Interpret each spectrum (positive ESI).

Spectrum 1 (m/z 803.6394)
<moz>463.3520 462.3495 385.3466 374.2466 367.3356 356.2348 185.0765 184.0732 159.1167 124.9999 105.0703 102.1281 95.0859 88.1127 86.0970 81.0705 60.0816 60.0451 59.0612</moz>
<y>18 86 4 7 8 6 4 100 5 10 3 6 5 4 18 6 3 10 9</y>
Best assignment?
Low-mass fragments fit 102.1281 C6H16N+, 95.0859 C7H11+, 86.0970 C5H12N+, 81.0705 C6H9+, 60.0451 C2H6NO+, 59.0612 C2H7N2+. Retention 10.8 min.

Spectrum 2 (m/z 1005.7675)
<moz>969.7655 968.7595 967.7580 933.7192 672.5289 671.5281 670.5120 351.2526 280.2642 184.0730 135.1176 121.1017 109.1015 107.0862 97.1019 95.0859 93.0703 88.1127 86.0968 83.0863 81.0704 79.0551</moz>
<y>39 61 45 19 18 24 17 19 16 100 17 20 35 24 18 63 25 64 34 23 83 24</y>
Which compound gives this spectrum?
Low-mass fragments fit 135.1176 C10H15+, 121.1017 C9H13+, 109.1015 C8H13+, 107.0862 C8H11+, 97.1019 C7H13+, 95.0859 C7H11+, 93.0703 C7H9+, 88.1127 C5H14N+, 86.0968 C5H12N+, 83.0863 C6H11+, 81.0704 C6H9+, 79.0551 C6H7+. Retention 10.8 min.

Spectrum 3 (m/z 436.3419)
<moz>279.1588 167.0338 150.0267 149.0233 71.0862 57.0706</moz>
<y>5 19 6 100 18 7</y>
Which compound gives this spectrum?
Ion C26H46NO4+, likely [M+NH4]+ of C26H42O4; structure open. Retention 10.8 min.
Annotated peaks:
- 279.1588: C16H23O4+ (loss of C10H23N)
- 167.0338: C8H7O4+
- 149.0233: C8H5O3+
- 71.0862: C5H11+
- 57.0706: C4H9+
Structure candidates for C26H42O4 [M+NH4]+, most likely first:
- Dinonyl phthalate, CCCCCCCCCOC(=O)c1ccccc1C(=O)OCCCCCCCCC: 11%
- Octyl decyl phthalate, CCCCCCCCCCOC(=O)c1ccccc1C(=O)OCCCCCCCC: 5%
- 1-O-heptyl 2-O-undecyl benzene-1,2-dicarboxylate, CCCCCCCCCCCOC(=O)c1ccccc1C(=O)OCCCCCCC: 4%
- bis(2-ethylheptyl) benzene-1,2-dicarboxylate, CCCCCC(CC)COC(=O)c1ccccc1C(=O)OCC(CC)CCCCC: 3%
- something else: 77%

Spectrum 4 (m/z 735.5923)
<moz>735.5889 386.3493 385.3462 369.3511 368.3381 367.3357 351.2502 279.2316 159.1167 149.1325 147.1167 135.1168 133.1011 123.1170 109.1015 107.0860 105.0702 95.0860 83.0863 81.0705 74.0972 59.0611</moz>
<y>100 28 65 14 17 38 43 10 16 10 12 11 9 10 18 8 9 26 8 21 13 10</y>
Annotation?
Tentative composition C46H80NaO5+. Retention 10.8 min.
Annotated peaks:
- 735.5889: C46H80NaO5+ precursor
- 351.2502: C19H36NaO4+
- 159.1167: C12H15+
- 149.1325: C11H17+
- 147.1167: C11H15+
- 135.1168: C10H15+
- 133.1011: C10H13+
- 123.1170: C9H15+
- 109.1015: C8H13+
- 107.0860: C8H11+
- 105.0702: C8H9+
- 95.0860: C7H11+
- 83.0863: C6H11+
- 81.0705: C6H9+

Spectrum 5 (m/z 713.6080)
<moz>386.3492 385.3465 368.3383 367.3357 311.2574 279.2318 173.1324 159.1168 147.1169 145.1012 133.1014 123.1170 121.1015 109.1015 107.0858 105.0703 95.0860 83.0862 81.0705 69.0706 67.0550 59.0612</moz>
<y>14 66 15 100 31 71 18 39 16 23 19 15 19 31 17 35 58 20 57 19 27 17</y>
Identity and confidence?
Tentative composition C46H81O5+. Retention 10.9 min.
Annotated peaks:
- 385.3465: C27H45O+
- 367.3357: C27H43+
- 311.2574: C19H35O3+
- 279.2318: C18H31O2+
- 173.1324: C13H17+
- 159.1168: C12H15+
- 147.1169: C11H15+
- 145.1012: C11H13+
- 133.1014: C10H13+
- 123.1170: C9H15+
- 121.1015: C9H13+
- 109.1015: C8H13+
- 107.0858: C8H11+
- 105.0703: C8H9+
- 95.0860: C7H11+
- 83.0862: C6H11+
- 81.0705: C6H9+
- 69.0706: C5H9+
- 67.0550: C5H7+

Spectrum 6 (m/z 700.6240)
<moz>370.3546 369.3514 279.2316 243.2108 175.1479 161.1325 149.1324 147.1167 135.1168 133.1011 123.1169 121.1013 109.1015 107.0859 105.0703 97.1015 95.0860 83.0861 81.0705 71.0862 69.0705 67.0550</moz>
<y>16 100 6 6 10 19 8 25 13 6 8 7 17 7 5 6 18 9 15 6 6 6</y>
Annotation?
Ion C45H82NO4+, likely [M+NH4]+ of C45H78O4; structure open. Retention 10.9 min.
Annotated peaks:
- 369.3514: C27H45+
- 279.2316: C18H31O2+
- 243.2108: C18H27+
- 175.1479: C13H19+
- 161.1325: C12H17+
- 149.1324: C11H17+
- 147.1167: C11H15+
- 135.1168: C10H15+
- 133.1011: C10H13+
- 123.1169: C9H15+
- 121.1013: C9H13+
- 109.1015: C8H13+
- 107.0859: C8H11+
- 105.0703: C8H9+
- 97.1015: C7H13+
- 95.0860: C7H11+
- 83.0861: C6H11+
- 81.0705: C6H9+
- 71.0862: C5H11+
- 69.0705: C5H9+
- 67.0550: C5H7+

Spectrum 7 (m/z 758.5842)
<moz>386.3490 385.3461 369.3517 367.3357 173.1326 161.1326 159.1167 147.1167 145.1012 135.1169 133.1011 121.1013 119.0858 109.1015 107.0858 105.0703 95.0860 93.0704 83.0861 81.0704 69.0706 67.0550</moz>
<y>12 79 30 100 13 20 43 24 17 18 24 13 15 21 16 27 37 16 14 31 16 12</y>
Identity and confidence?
Candidate ion formulas, none certain: C46H81NO5P+ 0.15. Low-mass fragments fit 173.1326 C13H17+, 161.1326 C12H17+, 159.1167 C12H15+, 147.1167 C11H15+, 145.1012 C11H13+, 135.1169 C10H15+, 133.1011 C10H13+, 121.1013 C9H13+, 119.0858 C9H11+, 109.1015 C8H13+, 107.0858 C8H11+, 105.0703 C8H9+, 95.0860 C7H11+, 93.0704 C7H9+, 83.0861 C6H11+, 81.0704 C6H9+, 69.0706 C5H9+, 67.0550 C5H7+. Retention 11.0 min.

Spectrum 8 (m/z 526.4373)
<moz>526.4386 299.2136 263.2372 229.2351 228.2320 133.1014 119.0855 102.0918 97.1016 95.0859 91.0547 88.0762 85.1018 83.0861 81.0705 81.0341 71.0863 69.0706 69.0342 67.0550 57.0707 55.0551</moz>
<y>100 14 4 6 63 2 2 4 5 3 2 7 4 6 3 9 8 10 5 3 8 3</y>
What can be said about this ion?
Candidate ion formulas, none certain: C33H56N3O2+ 0.14. Low-mass fragments fit 97.1016 C7H13+, 88.0762 C4H10NO+, 85.1018 C6H13+, 83.0861 C6H11+, 81.0341 C5H5O+, 71.0863 C5H11+, 69.0706 C5H9+, 69.0342 C4H5O+, 57.0707 C4H9+. Retention 11.0 min.

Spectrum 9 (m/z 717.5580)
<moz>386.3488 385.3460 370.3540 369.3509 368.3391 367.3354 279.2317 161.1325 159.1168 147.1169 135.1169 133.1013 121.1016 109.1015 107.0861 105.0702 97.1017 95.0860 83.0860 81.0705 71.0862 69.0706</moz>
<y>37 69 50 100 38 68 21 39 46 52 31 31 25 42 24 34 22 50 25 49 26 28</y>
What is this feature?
Low-mass fragments fit 161.1325 C12H17+, 159.1168 C12H15+, 147.1169 C11H15+, 135.1169 C10H15+, 133.1013 C10H13+, 121.1016 C9H13+, 109.1015 C8H13+, 107.0861 C8H11+, 105.0702 C8H9+, 97.1017 C7H13+, 95.0860 C7H11+, 83.0860 C6H11+, 81.0705 C6H9+, 71.0862 C5H11+, 69.0706 C5H9+. Retention 11.2 min.

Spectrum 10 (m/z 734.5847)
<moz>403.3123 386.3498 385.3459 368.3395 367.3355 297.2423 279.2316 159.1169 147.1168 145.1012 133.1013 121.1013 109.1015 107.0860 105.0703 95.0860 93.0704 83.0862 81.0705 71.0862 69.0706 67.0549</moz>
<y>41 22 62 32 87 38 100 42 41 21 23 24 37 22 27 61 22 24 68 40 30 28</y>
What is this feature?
Low-mass fragments fit 159.1169 C12H15+, 147.1168 C11H15+, 145.1012 C11H13+, 133.1013 C10H13+, 121.1013 C9H13+, 109.1015 C8H13+, 107.0860 C8H11+, 105.0703 C8H9+, 95.0860 C7H11+, 93.0704 C7H9+, 83.0862 C6H11+, 81.0705 C6H9+, 71.0862 C5H11+, 69.0706 C5H9+, 67.0549 C5H7+. Retention 11.2 min.

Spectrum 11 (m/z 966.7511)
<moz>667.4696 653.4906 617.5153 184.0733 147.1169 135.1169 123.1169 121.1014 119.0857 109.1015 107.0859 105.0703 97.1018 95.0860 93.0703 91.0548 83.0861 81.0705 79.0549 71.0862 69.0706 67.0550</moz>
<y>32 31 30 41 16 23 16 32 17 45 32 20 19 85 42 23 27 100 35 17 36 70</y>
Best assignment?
Low-mass fragments fit 147.1169 C11H15+, 135.1169 C10H15+, 123.1169 C9H15+, 121.1014 C9H13+, 119.0857 C9H11+, 109.1015 C8H13+, 107.0859 C8H11+, 105.0703 C8H9+, 97.1018 C7H13+, 95.0860 C7H11+, 93.0703 C7H9+, 91.0548 C7H7+, 83.0861 C6H11+, 81.0705 C6H9+, 79.0549 C6H7+, 71.0862 C5H11+, 69.0706 C5H9+, 67.0550 C5H7+. Possible markers: 91.0548 (benzyl or tropylium). Retention 11.2 min.

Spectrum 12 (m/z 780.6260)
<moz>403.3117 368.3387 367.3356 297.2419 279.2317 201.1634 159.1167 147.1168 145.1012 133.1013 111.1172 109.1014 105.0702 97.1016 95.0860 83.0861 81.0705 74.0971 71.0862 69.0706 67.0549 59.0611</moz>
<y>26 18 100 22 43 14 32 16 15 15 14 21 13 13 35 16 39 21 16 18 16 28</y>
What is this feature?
Low-mass fragments fit 159.1167 C12H15+, 147.1168 C11H15+, 145.1012 C11H13+, 133.1013 C10H13+, 111.1172 C8H15+, 109.1014 C8H13+, 105.0702 C8H9+, 97.1016 C7H13+, 95.0860 C7H11+, 83.0861 C6H11+, 81.0705 C6H9+, 74.0971 C4H12N+, 71.0862 C5H11+, 69.0706 C5H9+, 67.0549 C5H7+, 59.0611 C2H7N2+. Retention 11.2 min.

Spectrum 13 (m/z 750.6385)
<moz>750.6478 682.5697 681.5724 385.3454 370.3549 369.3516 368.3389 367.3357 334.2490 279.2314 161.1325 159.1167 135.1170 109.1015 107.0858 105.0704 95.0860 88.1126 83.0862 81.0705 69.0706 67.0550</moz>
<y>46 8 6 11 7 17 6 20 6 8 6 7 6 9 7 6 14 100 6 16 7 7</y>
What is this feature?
Tentative composition C49H84NO4+. Retention 11.2 min.
Annotated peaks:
- 750.6478: C49H84NO4+ precursor
- 385.3454: C27H45O+
- 369.3516: C27H45+
- 367.3357: C27H43+
- 279.2314: C18H31O2+
- 161.1325: C12H17+
- 159.1167: C12H15+
- 135.1170: C10H15+
- 109.1015: C8H13+
- 107.0858: C8H11+
- 105.0704: C8H9+
- 95.0860: C7H11+
- 83.0862: C6H11+
- 81.0705: C6H9+
- 69.0706: C5H9+
- 67.0550: C5H7+

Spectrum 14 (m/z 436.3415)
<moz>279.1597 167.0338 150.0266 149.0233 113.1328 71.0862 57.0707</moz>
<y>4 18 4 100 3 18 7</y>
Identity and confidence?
Ion C26H46NO4+, likely [M+NH4]+ of C26H42O4; structure open. Retention 11.2 min.
Annotated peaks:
- 167.0338: C8H7O4+
- 149.0233: C8H5O3+
- 71.0862: C5H11+
- 57.0707: C4H9+
Structure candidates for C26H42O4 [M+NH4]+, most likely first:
- Dinonyl phthalate, CCCCCCCCCOC(=O)c1ccccc1C(=O)OCCCCCCCCC: 11%
- Octyl decyl phthalate, CCCCCCCCCCOC(=O)c1ccccc1C(=O)OCCCCCCCC: 5%
- 1-O-heptyl 2-O-undecyl benzene-1,2-dicarboxylate, CCCCCCCCCCCOC(=O)c1ccccc1C(=O)OCCCCCCC: 4%
- bis(2-ethylheptyl) benzene-1,2-dicarboxylate, CCCCCC(CC)COC(=O)c1ccccc1C(=O)OCC(CC)CCCCC: 3%
- something else: 77%

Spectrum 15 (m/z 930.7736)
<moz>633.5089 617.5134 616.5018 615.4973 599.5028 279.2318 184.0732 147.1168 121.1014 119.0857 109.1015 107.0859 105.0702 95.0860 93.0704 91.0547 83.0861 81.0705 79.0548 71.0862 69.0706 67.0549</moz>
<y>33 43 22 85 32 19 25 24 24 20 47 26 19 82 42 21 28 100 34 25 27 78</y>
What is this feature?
Tentative composition C57H104NO8+. Retention 11.2 min.
Annotated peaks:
- 633.5089: C39H69O6+
- 617.5134: C39H69O5+
- 615.4973: C39H67O5+
- 599.5028: C39H67O4+
- 279.2318: C18H31O2+
- 147.1168: C11H15+
- 121.1014: C9H13+
- 119.0857: C9H11+
- 109.1015: C8H13+
- 107.0859: C8H11+
- 105.0702: C8H9+
- 95.0860: C7H11+
- 93.0704: C7H9+
- 91.0547: C7H7+
- 83.0861: C6H11+
- 81.0705: C6H9+
- 79.0548: C6H7+
- 71.0862: C5H11+
- 69.0706: C5H9+
- 67.0549: C5H7+

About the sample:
Species: Homo sapiens
Run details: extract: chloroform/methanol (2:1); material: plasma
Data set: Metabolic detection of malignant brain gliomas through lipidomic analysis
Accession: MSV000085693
